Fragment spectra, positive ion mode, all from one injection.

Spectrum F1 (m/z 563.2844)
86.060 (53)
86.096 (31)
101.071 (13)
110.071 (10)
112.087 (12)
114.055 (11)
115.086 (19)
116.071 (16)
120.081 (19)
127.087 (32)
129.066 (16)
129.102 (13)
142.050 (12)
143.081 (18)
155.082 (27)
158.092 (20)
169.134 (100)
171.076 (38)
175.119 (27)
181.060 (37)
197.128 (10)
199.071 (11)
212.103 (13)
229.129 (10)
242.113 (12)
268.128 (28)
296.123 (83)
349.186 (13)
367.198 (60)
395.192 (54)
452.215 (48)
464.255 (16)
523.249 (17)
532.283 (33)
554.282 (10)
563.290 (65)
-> Small ions: 171.076 C7H11N2O3+, 169.134 C9H17N2O+, 155.082 C7H11N2O2+, 143.081 C6H11N2O2+, 142.050 C6H8NO3+, 129.102 C6H13N2O+, 129.066 C5H9N2O2+, 127.087 C6H11N2O+, 120.081 C8H10N+, 116.071 C5H10NO2+, 115.086 C5H11N2O+, 114.055 C5H8NO2+, 110.071 C5H8N3+, 101.071 C4H9N2O+, 86.096 C5H12N+, 86.060 C4H8NO+. Possible markers: 120.081 (phenylalanine immonium), 86.096 (leucine or isoleucine immonium). RT = 104 s

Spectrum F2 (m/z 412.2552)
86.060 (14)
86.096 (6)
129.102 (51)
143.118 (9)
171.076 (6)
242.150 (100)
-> Best ion formula, uncertain: C19H34N5O5+. Another ion of the same compound would help confirm this. RT = 107 s.
Peak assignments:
- 242.150 = C11H20N3O3+
- 171.076 = C7H11N2O3+
- 143.118 = C7H15N2O+
- 129.102 = C6H13N2O+
- 86.096 = C5H12N+
- 86.060 = C4H8NO+

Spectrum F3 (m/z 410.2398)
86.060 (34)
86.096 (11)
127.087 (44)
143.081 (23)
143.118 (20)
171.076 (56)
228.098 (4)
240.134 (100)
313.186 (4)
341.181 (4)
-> C19H32N5O5+; most likely C19H31N5O5 as [M+H]+. No structure assigned. Likely class: Carboxylic acids and derivatives. RT = 109 s.
Peak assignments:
- 341.181 = C15H25N4O5+
- 313.186 = C14H25N4O4+
- 240.134 = C11H18N3O3+
- 228.098 = C9H14N3O4+
- 171.076 = C7H11N2O3+
- 143.118 = C7H15N2O+
- 143.081 = C6H11N2O2+
- 127.087 = C6H11N2O+
- 86.096 = C5H12N+
- 86.060 = C4H8NO+

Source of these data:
Species: Homo sapiens
MS platform: Q Exactive
Preparation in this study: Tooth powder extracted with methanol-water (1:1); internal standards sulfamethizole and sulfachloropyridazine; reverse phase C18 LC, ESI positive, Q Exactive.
Extract: methanol-water (1:1)
Method: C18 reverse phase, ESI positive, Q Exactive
Material: tooth powder
Clinical group: no disease reported
Data set: phase2 1000 teeth
Tags: Teeth, Stains
